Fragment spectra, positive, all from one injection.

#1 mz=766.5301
57.071[147] = C4H9+
71.086[309] = C5H11+
85.102[202] = C6H13+
87.045[242] = C4H7O2+
89.060[999] = C4H9O2+
121.065[100] = C8H9O+
131.070[44] = C6H11O3+
133.086[466] = C6H13O3+
147.081[76] = C10H11O+
165.091[60] = C10H13O2+
177.112[66] = C8H17O4+
247.205[258] = C17H27O+
291.231[233] = C19H31O2+
[M+NH4]+ of C39H72O13; a weak lead is CCCCCCCCCc1ccc(OCCOCCOCCOCCOCCOCCOCCOCCOCCOCCOCCOCCO)cc1 or something close to it. Likely class: Phenol ethers. (p = 0.53). It comes off at 8.0 min.
Candidates for C39H72O13 [M+NH4]+, with the chance of each: CCCCCCCCCc1ccc(OCCOCCOCCOCCOCCOCCOCCOCCOCCOCCOCCOCCO)cc1 (34%); CCCCCCC(C)(C)c1ccc(OCCOCCOCCOCCOCCOCCOCCOCCOCCOCCOCCOCCO)cc1 (10%); CCC(C)CCC(CC)c1ccc(OCCOCCOCCOCCOCCOCCOCCOCCOCCOCCOCCOCCO)cc1 (6%); CCCCC(CCCC)c1ccc(OCCOCCOCCOCCOCCOCCOCCOCCOCCOCCOCCOCCO)cc1 (3%); something else (47%)

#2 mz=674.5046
57.071[266] = C4H9+
71.086[217] = C5H11+
73.065[69] = C4H9O+
85.102[228] = C6H13+
87.045[85] = C4H7O2+
89.060[999] = C4H9O2+
117.091[54] = C6H13O2+
133.086[446] = C6H13O3+
177.112[67] = C8H17O4+
[M+NH4]+ of C33H68O12; a weak lead is CCCCCCCCCCCOCCOCCOCCOCCOCCOCCOCCOCCOCCOCCOCCO or something close to it. Likely class: Organooxygen compounds. (p = 0.66). It comes off at 8.0 min.
Candidates for C33H68O12 [M+NH4]+, with the chance of each: CCCCCCCCCCCOCCOCCOCCOCCOCCOCCOCCOCCOCCOCCOCCO (66%); something else (34%)

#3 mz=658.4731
89.060[200] = C4H9O2+
133.086[103] = C6H13O3+
227.200[999] = C14H27O2+
228.203[64]
Likely CCCCCCCCCCCC(=O)OCCOCCOCCOCCOCCOCCOCCOCCOCCOCCO or a close isomer (C32H64O12, [M+NH4]+). Likely class: Fatty Acyls. (p = 0.75). It comes off at 7.9 min.
Candidates for C32H64O12 [M+NH4]+, with the chance of each: CCCCCCCCCCCC(=O)OCCOCCOCCOCCOCCOCCOCCOCCOCCOCCO (75%); something else (25%)

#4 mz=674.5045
57.071[236] = C4H9+
71.086[217] = C5H11+
73.065[87] = C4H9O+
85.102[213] = C6H13+
87.044[79] = C4H7O2+
89.060[999] = C4H9O2+
117.091[76] = C6H13O2+
133.086[411] = C6H13O3+
177.112[76] = C8H17O4+
[M+NH4]+ of C33H68O12; a weak lead is CCCCCCCCCCCOCCOCCOCCOCCOCCOCCOCCOCCOCCOCCOCCO or something close to it. Likely class: Organooxygen compounds. (p = 0.66). It comes off at 7.9 min.
Candidates for C33H68O12 [M+NH4]+, with the chance of each: CCCCCCCCCCCOCCOCCOCCOCCOCCOCCOCCOCCOCCOCCOCCO (66%); something else (34%)

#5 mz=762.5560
57.071[257] = C4H9+
71.086[286] = C5H11+
73.048[67]
73.065[135] = C4H9O+
85.102[148] = C6H13+
87.044[127] = C4H7O2+
89.060[999] = C4H9O2+
95.086[53] = C7H11+
117.091[70] = C6H13O2+
133.086[298] = C6H13O3+
149.918[48]
177.112[107] = C8H17O4+
179.998[51]
184.073[285] = C9H12O4+•
223.064[62]
299.061[73] = C9H15O11+
307.819[54]
747.561[64]
Ion C37H80NO14+, likely [M+NH4]+ of C37H76O14; structure open. (p = 0.76). It comes off at 7.9 min.
Candidates for C37H76O14 [M+NH4]+, with the chance of each: CCCCCCCCCCCOCCOCCOCCOCCOCCOCCOCCOCCOCCOCCOCCOCCOCCO (53%); something else (47%)

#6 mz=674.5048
57.071[244] = C4H9+
71.086[242] = C5H11+
73.066[78] = C4H9O+
85.102[192] = C6H13+
87.044[79] = C4H7O2+
89.060[999] = C4H9O2+
117.091[62] = C6H13O2+
133.086[362] = C6H13O3+
177.112[66] = C8H17O4+
[M+NH4]+ of C33H68O12; a weak lead is CCCCCCCCCCCOCCOCCOCCOCCOCCOCCOCCOCCOCCOCCOCCO or something close to it. (p = 0.66). It comes off at 8.0 min.
Candidates for C33H68O12 [M+NH4]+, with the chance of each: CCCCCCCCCCCOCCOCCOCCOCCOCCOCCOCCOCCOCCOCCOCCO (66%); something else (34%)

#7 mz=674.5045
57.071[229] = C4H9+
71.086[225] = C5H11+
73.065[69] = C4H9O+
85.102[240] = C6H13+
87.045[106] = C4H7O2+
89.060[999] = C4H9O2+
117.091[85] = C6H13O2+
133.086[439] = C6H13O3+
177.112[63] = C8H17O4+
[M+NH4]+ of C33H68O12; a weak lead is CCCCCCCCCCCOCCOCCOCCOCCOCCOCCOCCOCCOCCOCCOCCO or something close to it. Likely class: Organooxygen compounds. (p = 0.66). It comes off at 7.9 min.
Candidates for C33H68O12 [M+NH4]+, with the chance of each: CCCCCCCCCCCOCCOCCOCCOCCOCCOCCOCCOCCOCCOCCOCCO (66%); something else (34%)

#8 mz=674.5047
57.071[179] = C4H9+
71.086[238] = C5H11+
73.065[88] = C4H9O+
85.102[226] = C6H13+
87.044[68] = C4H7O2+
89.060[999] = C4H9O2+
99.117[49] = C7H15+
117.091[48] = C6H13O2+
133.086[351] = C6H13O3+
177.111[82] = C8H17O4+
380.422[43]
[M+NH4]+ of C33H68O12; a weak lead is CCCCCCCCCCCOCCOCCOCCOCCOCCOCCOCCOCCOCCOCCOCCO or something close to it. Likely class: Organooxygen compounds. (p = 0.66). It comes off at 8.0 min.
Candidates for C33H68O12 [M+NH4]+, with the chance of each: CCCCCCCCCCCOCCOCCOCCOCCOCCOCCOCCOCCOCCOCCOCCO (66%); something else (34%)

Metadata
Organism: Spirulina
Acquired on: Orbitrap Fusion
This injection: material: cyanobacterial culture
Dataset: Microcystis cobalamin chemotyping
